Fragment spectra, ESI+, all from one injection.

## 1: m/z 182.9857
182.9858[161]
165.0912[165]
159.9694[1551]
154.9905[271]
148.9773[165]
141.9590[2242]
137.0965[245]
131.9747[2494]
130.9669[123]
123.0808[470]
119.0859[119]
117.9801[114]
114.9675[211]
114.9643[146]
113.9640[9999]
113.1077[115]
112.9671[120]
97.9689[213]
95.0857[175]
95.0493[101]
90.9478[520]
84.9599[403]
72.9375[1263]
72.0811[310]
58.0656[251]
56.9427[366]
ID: Likely inorganic or metal-containing ion. RT 2.4 min.

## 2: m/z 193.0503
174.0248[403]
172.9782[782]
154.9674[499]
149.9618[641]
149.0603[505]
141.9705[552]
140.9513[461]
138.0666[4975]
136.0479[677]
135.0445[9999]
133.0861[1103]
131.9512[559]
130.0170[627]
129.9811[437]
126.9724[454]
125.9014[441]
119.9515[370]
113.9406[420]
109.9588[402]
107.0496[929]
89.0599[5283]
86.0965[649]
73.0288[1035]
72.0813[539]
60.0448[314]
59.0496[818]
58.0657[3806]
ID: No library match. No confident formula. By mass alone: 107.0496 C7H7O+, 73.0288 C3H5O2+, 58.0657 C3H8N+. RT 2.4 min.

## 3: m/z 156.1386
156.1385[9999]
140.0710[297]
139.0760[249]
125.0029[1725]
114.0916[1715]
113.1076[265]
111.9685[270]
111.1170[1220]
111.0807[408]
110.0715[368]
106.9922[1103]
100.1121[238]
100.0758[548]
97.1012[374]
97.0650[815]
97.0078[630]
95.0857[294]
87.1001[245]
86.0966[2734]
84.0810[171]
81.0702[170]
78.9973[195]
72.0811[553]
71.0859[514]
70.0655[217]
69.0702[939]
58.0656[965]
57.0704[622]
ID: A weak lead: FA 9:1 amide, C9H17NO, [M+H]+. RT 2.4 min.
Annotated peaks: 156.1385 C9H18NO+ (precursor); 114.0916 C6H12NO+ (loss of C3H6); 111.1170 C8H15+ (loss of CH3NO); 111.0807 C7H11O+ (loss of C2H7N); 100.1121 C6H14N+ (loss of C3H4O); 100.0758 C5H10NO+ (loss of C4H8); 97.1012 C7H13+ (loss of C2H5NO); 97.0650 C6H9O+ (loss of C3H9N); 95.0857 C7H11+ (loss of C2H7NO); 86.0966 C5H12N+ (loss of C4H6O); 84.0810 C5H10N+ (loss of C4H8O); 81.0702 C6H9+ (loss of C3H9NO); 72.0811 C4H10N+ (loss of C5H8O); 71.0859 C5H11+ (loss of C4H7NO); 70.0655 C4H8N+ (loss of C5H10O); 69.0702 C5H9+ (loss of C4H9NO); 58.0656 C3H8N+ (loss of C6H10O); 57.0704 C4H9+ (loss of C5H9NO)

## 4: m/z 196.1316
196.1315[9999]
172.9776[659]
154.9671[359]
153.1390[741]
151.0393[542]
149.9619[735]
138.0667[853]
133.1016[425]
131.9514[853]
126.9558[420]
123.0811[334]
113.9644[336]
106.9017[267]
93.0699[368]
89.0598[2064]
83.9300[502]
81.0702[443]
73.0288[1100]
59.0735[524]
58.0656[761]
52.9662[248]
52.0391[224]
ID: Composition C9H19NNaO2+; not identified further. This ion alone may not settle the call. RT 2.4 min.

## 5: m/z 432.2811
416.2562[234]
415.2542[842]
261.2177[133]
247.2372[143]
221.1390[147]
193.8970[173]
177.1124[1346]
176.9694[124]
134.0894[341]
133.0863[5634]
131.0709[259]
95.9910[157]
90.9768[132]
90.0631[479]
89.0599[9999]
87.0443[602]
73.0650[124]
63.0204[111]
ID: Likely Nonaethylene glycol, OCCOCCOCCOCCOCCOCCOCCOCCOCCO (C18H38O10, [M+NH4]+). Likely class: Organooxygen compounds. RT 2.5 min.
Annotated peaks: 415.2542 C18H39O10+ (loss of NH3); 177.1124 C8H17O4+ from *CCOCCOCCOCCO; 133.0863 C6H13O3+ from *CCOCCOCCO; 89.0599 C4H9O2+ from *CCOCCO; 87.0443 C4H7O2+
Possible structures for C18H38O10 [M+NH4]+ (probability): Nonaethylene glycol, OCCOCCOCCOCCOCCOCCOCCOCCOCCO, p=87%; none of these, p=13%

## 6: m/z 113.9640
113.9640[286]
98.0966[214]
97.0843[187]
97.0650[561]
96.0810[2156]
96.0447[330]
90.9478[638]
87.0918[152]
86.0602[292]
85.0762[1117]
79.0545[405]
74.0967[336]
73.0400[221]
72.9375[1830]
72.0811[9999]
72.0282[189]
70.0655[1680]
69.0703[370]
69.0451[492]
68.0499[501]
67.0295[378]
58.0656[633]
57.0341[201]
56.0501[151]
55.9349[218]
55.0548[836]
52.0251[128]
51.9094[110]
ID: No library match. No confident formula. RT 2.5 min.

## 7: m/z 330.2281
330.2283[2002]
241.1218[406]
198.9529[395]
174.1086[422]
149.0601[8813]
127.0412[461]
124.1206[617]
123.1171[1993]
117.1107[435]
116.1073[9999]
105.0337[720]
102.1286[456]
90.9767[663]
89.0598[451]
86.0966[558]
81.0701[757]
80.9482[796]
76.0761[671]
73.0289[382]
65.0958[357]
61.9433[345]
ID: Ion formula probably C17H32NO5+. A better scan would help confirm this. RT 2.5 min.
Annotated peaks: 330.2283 C17H32NO5+ (precursor); 149.0601 C9H9O2+ (loss of C8H23NO3); 123.1171 C9H15+; 116.1073 C6H14NO+; 105.0337 C7H5O+; 102.1286 C6H16N+; 86.0966 C5H12N+; 81.0701 C6H9+; 76.0761 C3H10NO+

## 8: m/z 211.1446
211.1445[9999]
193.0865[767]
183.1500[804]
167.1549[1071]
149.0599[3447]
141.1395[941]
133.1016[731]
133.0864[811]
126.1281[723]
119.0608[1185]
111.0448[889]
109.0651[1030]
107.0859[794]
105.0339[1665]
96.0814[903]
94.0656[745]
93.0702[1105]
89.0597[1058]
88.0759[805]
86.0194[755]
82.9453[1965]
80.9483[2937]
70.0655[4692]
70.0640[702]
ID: Ion formula probably C11H19N2O2+. RT 2.5 min.
Annotated peaks: 211.1445 C11H19N2O2+ (precursor); 183.1500 C10H19N2O+ (loss of CO); 167.1549 C10H19N2+ (loss of CO2); 141.1395 C8H17N2+ (loss of C3H2O2); 133.1016 C10H13+ (loss of CH6N2O2); 126.1281 C8H16N+ (loss of C3H3NO2); 111.0448 C6H7O2+ (loss of C5H12N2); 109.0651 C7H9O+ (loss of C4H10N2O); 107.0859 C8H11+ (loss of C3H8N2O2); 105.0339 C7H5O+ (loss of C4H14N2O); 96.0814 C6H10N+ (loss of C5H9NO2); 94.0656 C6H8N+ (loss of C5H11NO2); 93.0702 C7H9+ (loss of C4H10N2O2); 88.0759 C4H10NO+ (loss of C7H9NO); 70.0655 C4H8N+ (loss of C7H11NO2)

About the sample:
Organism or sample type: Homo sapiens
MS platform: Q Exactive
Material: serum
Project: U19 T1000 Serum Untargeted Metabolomics
Accession: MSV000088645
